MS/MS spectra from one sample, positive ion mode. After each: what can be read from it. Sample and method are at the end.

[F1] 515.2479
95.0468:169 "C4H5N3+•"; 97.0637:489; 99.0443:141 "C5H7O2+"; 109.1018:153 "C8H13+"; 111.0794:196; 113.0579:230; 121.1000:292; 123.0416:569; 123.0798:1000; 123.1176:232 "C9H15+"; 124.0861:870; 125.0609:170; 135.0814:145 "C9H11O+"; 137.0564:314; 137.0954:261; 139.0749:309 "C8H11O2+"; 141.0912:176 "C8H13O2+"; 151.0733:143; 169.0857:214 "C9H13O3+"; 179.1050:240; 181.0834:497; 193.0821:190; 193.1202:135 "C8H13N6+"; 195.1019:244; 197.0788:253; 209.0798:298; 211.0947:212 "C7H11N6O2+"; 223.0943:141; 237.1085:269; 237.1481:169 "C14H21O3+"; 253.1034:156; 255.1208:493; 269.1346:179; 311.1469:217; 313.1603:152; 513.2635:158
Result: Ion formula probably C21H35N6O9+. The call may need more than this one scan. It comes off at 679 s.

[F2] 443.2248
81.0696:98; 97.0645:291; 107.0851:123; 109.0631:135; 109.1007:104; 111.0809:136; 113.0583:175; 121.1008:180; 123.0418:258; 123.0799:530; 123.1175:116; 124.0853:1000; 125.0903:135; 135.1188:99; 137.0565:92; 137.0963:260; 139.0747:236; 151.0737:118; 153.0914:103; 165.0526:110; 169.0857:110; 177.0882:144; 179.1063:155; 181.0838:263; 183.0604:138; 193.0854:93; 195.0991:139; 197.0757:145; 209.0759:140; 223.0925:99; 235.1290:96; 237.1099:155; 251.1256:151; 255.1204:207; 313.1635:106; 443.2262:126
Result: Fragments with one fitting formula: 123.1175 C9H15+, 111.0809 C7H11O+, 109.1007 C8H13+, 107.0851 C8H11+, 81.0696 C6H9+. It comes off at 680 s.

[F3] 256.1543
97.0643:139 "C6H9O+"; 113.0590:138 "C6H9O2+"; 115.0750:126 "C6H11O2+"; 123.0801:349; 124.0866:1000; 125.0916:109; 137.0957:142; 139.0749:163 "C8H11O2+"; 141.0906:147 "C8H13O2+"; 153.0904:107 "C9H13O2+"; 155.1065:135 "C9H15O2+"; 157.0858:254 "C8H13O3+ (C5H9NO lost)"; 158.1539:155 "C9H20NO+ (C4H2O3 lost)"; 169.0857:306 "C9H13O3+ (C4H9NO lost)"; 171.1012:120 "C9H15O3+ (C4H7NO lost)"; 179.1068:135; 181.1219:102 "C11H17O2+ (C2H5NO2 lost)"; 183.1013:173 "C10H15O3+ (C3H7NO lost)"; 215.1283:120 "C11H19O4+ (C2H3N lost)"; 217.1056:134; 239.1274:112 "C13H19O4+ (NH3 lost)"; 256.1551:418 "C13H22NO4+ precursor"
Result: Composition C13H22NO4+; not identified further. A better scan would help confirm this. It comes off at 688 s.

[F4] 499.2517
97.0641:255 "C6H9O+"; 99.0445:123 "C5H7O2+"; 107.0850:135 "C8H11+"; 109.0653:110 "C7H9O+"; 111.0811:108 "C7H11O+"; 113.0597:148 "C6H9O2+"; 123.0412:542; 123.0787:571; 123.1162:113 "C9H15+"; 124.0868:1000; 125.0982:155; 133.1015:103 "C10H13+"; 137.0582:136; 137.0950:292; 163.0719:103 "C8H12NaO2+"; 165.0527:110 "C7H10NaO3+"; 165.0895:121 "C8H14NaO2+"; 169.0864:127 "C9H13O3+"; 177.0895:173; 179.0661:128; 179.1063:192; 181.0844:399; 183.0623:191; 193.0823:174; 195.1000:240; 197.0775:132; 209.0790:283; 219.1375:106 "C14H19O2+"; 235.1294:131; 237.1091:224; 251.0869:134; 253.1461:132; 255.1196:382; 295.1541:139; 497.2618:145; 499.2478:136 "C23H40NaO10+ precursor"
Result: Ion formula probably C23H40NaO10+. It comes off at 689 s.

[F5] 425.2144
81.0687:70 "C6H9+"; 93.0681:79; 95.0843:78 "C7H11+"; 97.0642:222 "C6H9O+"; 99.0430:135 "C5H7O2+"; 107.0844:83 "C8H11+"; 109.0658:75 "C7H9O+"; 109.1009:163 "C8H13+"; 111.0806:132 "C7H11O+"; 113.0593:112 "C6H9O2+"; 121.1003:180; 123.0405:271; 123.0802:425; 124.0865:1000; 125.0908:79; 133.1010:73 "C10H13+"; 137.0948:135; 139.0742:159 "C8H11O2+"; 139.1109:72 "C9H15O+"; 145.1017:80 "C11H13+"; 149.1325:70 "C11H17+"; 177.0874:118; 177.1258:108 "C10H18NaO+"; 179.0681:93; 179.1035:110; 181.0832:146; 183.0614:98; 193.0845:117; 209.0781:111; 237.1123:149; 291.1581:72; 293.1343:73 "C14H22NaO5+"; 295.1509:114; 423.1955:71; 423.2413:69; 425.2153:121 "C20H34NaO8+ precursor"
Result: Ion C20H34NaO8+, likely [M+Na]+ of C20H34O8; structure open. A better scan would help confirm this. It comes off at 690 s.

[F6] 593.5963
95.0854:49 "C7H11+"; 97.0644:65 "C6H9O+"; 109.1008:36; 111.0795:49 "C7H11O+"; 111.1163:43 "C8H15+"; 113.0594:44 "C6H9O2+"; 121.1010:67; 123.0414:73; 123.0803:176; 123.1171:102 "C9H15+"; 124.0854:102; 125.0975:32; 135.1165:34; 137.0951:37; 137.1309:35; 139.0727:43; 151.1479:49 "C11H19+"; 153.0548:41; 155.1065:48 "C9H15O2+"; 163.1474:37; 169.0851:35; 177.0872:31; 179.1046:43; 195.1004:34; 197.0798:46; 221.1137:45; 237.1106:40; 309.3279:261 "C20H41N2+"; 310.3114:1000 "C20H40NO+"; 311.3137:211; 327.3375:330 "C20H43N2O+"; 328.3436:70; 329.1600:46; 573.5629:81; 574.5627:47; 593.5961:89 "C38H77N2O2+ precursor"
Result: [M+H]+ of C38H76N2O2; a weak lead is CCCCCCCCCCCCCCCCCC(=O)NCCNC(=O)CCCCCCCCCCCCCCCCC or something close to it. Likely class: Fatty Acyls. It comes off at 690 s.
Candidates for C38H76N2O2 [M+H]+, with the chance of each: CCCCCCCCCCCCCCCCCC(=O)NCCNC(=O)CCCCCCCCCCCCCCCCC 0.50 | CC(C)CCCCCCCCCCCCCCC(=O)NCCNC(=O)CCCCCCCCCCCCCCC(C)C 0.07 | none of these 0.43

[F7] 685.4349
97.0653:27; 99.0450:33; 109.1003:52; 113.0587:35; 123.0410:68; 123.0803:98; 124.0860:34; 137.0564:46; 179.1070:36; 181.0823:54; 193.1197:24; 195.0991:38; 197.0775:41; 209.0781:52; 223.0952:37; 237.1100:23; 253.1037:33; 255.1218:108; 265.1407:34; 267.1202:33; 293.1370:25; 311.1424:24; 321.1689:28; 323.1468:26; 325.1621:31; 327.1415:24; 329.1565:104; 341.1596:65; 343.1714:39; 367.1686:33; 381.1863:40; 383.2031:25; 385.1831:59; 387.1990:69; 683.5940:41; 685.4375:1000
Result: Fragments with one fitting formula: 99.0450 C5H7O2+, 97.0653 C6H9O+. It comes off at 695 s.

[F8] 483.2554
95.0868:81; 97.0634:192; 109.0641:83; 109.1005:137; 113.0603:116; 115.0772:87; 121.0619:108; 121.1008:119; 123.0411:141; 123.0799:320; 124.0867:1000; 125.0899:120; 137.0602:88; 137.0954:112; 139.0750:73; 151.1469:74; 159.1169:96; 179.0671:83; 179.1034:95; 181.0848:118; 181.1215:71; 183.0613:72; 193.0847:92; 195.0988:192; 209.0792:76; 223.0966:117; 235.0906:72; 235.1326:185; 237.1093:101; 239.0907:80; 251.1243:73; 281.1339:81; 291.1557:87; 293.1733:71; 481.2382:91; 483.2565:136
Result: Fragments with one fitting formula: 159.1169 C12H15+, 113.0603 C6H9O2+, 109.1005 C8H13+. Tentative formulas, best first: C23H40NaO9+ (score 0.14, explains 96%). It comes off at 695 s.

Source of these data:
Mass spectrometer: maXis
Method: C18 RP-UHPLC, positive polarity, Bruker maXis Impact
Run type: blank
Data set: CIAO C18-LC-MS/MS Positive Polarity
Keywords: fecal, plasma, food
